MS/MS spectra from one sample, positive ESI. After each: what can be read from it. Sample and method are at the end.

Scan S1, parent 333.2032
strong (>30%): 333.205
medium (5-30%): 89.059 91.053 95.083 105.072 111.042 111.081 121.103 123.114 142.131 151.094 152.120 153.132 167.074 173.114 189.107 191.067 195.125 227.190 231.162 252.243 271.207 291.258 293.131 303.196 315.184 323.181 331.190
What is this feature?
Tentative composition C18H30NaO4+. Another ion of the same compound would help confirm this. It comes off at 313 s.

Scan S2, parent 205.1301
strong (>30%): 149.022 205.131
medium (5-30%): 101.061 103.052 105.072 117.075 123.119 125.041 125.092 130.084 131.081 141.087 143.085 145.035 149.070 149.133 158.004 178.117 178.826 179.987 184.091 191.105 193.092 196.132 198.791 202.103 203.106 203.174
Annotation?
Tentative composition C10H18N2NaO+. Another ion of the same compound would help confirm this. Much of the strong signal is not assigned to this ion. It comes off at 313 s.

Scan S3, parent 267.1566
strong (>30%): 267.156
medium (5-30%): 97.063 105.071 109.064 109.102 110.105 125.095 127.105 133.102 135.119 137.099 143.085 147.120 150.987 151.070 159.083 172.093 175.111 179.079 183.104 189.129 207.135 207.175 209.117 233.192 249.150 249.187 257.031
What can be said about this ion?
Losses from the precursor: C2H4O2 to 207.135. Small ions: 109.102 C8H13+. It comes off at 314 s.

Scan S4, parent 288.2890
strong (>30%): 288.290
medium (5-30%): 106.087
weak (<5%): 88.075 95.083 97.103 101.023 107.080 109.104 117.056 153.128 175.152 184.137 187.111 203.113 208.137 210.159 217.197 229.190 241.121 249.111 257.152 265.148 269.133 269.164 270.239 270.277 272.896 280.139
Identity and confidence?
Tentative composition C17H38NO2+. It comes off at 314 s.

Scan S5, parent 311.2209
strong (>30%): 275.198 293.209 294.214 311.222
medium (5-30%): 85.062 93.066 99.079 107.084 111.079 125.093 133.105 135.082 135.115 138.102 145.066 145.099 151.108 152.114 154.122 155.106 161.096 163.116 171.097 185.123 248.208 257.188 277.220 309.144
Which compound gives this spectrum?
The ion is C18H31O4+. This scan alone may not settle the call. Much of the strong signal is not assigned to this ion. It comes off at 314 s.

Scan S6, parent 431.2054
strong (>30%): 133.064 [C9H9O+] 297.133 [C15H21O6+]
medium (5-30%): 147.062 151.074 279.126 298.136
weak (<5%): 105.043 111.043 121.109 128.074 129.053 134.070 152.080 163.075 165.127 170.087 189.090 243.055 259.167 261.112 287.202 288.172 300.250 305.228 332.199 376.422 429.276 429.320
Identity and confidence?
Tentative composition C24H31O7+. This scan alone may not settle the call. Estimated probability 0.73. It comes off at 315 s.

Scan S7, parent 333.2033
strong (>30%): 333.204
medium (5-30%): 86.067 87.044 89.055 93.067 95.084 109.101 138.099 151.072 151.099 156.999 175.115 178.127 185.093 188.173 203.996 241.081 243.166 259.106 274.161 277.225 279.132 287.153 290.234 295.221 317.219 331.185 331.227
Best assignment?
The ion is C18H30NaO4+. Another ion of the same compound would help confirm this. It comes off at 315 s.

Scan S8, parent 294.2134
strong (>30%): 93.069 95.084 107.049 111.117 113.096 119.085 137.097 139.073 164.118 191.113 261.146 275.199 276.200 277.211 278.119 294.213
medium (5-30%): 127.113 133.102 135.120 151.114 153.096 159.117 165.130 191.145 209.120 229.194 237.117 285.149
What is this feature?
Small ions: 111.117 C8H15+, 93.069 C7H9+. It comes off at 315 s.

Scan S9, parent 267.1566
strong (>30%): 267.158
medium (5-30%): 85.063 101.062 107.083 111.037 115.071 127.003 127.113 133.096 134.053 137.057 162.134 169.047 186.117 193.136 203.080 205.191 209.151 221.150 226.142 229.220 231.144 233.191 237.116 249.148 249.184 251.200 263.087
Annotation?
Tentative composition C13H24NaO4+. The call may need more than this one scan. Much of the strong signal is not assigned to this ion. It comes off at 315 s.

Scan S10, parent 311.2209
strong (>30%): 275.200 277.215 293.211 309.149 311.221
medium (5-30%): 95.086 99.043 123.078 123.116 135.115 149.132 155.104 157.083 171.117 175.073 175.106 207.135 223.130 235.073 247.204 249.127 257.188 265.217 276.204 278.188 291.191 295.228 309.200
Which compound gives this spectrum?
Tentative composition C18H31O4+. It comes off at 317 s.

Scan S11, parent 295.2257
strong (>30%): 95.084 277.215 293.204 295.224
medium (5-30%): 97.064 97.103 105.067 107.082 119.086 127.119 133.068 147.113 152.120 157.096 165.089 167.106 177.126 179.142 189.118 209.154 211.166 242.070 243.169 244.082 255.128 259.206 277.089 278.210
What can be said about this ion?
Tentative composition C18H31O3+. Much of the strong signal is not assigned to this ion. It comes off at 318 s.

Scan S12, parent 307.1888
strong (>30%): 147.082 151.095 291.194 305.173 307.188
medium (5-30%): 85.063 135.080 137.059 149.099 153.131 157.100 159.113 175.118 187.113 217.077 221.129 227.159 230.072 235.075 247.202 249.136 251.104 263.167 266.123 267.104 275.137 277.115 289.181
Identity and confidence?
Tentative composition C16H28NaO4+. It comes off at 318 s.

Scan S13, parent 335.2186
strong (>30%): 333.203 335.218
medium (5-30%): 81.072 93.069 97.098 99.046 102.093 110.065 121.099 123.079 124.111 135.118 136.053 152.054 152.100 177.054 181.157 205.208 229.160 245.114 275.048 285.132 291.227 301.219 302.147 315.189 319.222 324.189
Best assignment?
Tentative composition C18H32NaO4+. This scan alone may not settle the call. It comes off at 319 s.

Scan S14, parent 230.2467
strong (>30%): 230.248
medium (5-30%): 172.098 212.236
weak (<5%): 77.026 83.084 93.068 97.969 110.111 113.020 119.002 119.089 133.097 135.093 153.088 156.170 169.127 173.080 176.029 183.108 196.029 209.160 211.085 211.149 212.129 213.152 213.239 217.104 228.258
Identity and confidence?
Tentative composition C14H32NO+. This scan alone may not settle the call. It comes off at 320 s.

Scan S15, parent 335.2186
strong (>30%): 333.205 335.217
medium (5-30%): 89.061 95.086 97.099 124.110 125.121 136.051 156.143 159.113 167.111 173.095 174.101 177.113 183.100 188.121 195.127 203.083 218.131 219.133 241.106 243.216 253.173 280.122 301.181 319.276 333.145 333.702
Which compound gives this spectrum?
Tentative composition C18H32NaO4+. This scan alone may not settle the call. It comes off at 320 s.

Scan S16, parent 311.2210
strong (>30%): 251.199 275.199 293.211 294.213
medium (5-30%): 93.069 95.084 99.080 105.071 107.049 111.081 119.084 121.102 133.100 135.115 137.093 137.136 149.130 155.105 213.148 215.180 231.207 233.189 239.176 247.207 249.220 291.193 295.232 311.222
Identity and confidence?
Tentative composition C18H31O4+. It comes off at 322 s.

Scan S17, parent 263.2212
strong (>30%): 89.058 151.096 [C6H15O4+] 263.221 [C14H31O4+ precursor]
medium (5-30%): 107.073 113.132 [C8H17+] 122.102 123.116 [C9H15+] 133.086 135.119 152.099 157.161 158.162 177.073 201.186 [C12H25O2+] 205.131 209.151 242.132 245.144 258.167
weak (<5%): 82.022 121.102 [C9H13+] 126.044 147.115 158.102 175.171 193.095 203.171 223.082
Best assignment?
Ion C14H31O4+, likely [M+H]+ of C14H30O4; structure open. This scan alone may not settle the call. Estimated probability 0.87. It comes off at 323 s.
Possible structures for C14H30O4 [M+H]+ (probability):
  2-[2-(2-octoxyethoxy)ethoxy]ethanol, CCCCCCCCOCCOCCOCCO 0.33
  2-[2-[2-(2-ethylhexoxy)ethoxy]ethoxy]ethanol, CCCCC(CC)COCCOCCOCCO 0.03
  none of these 0.64

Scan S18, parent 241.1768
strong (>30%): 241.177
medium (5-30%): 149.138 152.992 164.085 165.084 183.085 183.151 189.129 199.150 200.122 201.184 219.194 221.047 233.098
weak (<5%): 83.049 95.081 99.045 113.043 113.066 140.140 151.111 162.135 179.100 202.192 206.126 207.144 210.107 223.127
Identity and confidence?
Tentative composition C12H26NaO3+. This scan alone may not settle the call. It comes off at 323 s.

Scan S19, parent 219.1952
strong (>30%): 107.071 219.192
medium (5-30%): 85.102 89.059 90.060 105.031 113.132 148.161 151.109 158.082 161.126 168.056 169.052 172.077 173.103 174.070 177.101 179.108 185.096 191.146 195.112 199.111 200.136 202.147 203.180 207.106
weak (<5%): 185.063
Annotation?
Ion C12H27O3+, likely [M+H]+ of C12H26O3; structure open. It comes off at 323 s.

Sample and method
Listed for the study as a whole: Homo sapiens, environmental samples
Instrument: maXis
Preparation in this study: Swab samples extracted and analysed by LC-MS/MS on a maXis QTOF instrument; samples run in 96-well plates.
Run details: material: house wall surface
Data set: Amazon skin and environmental samples
Repository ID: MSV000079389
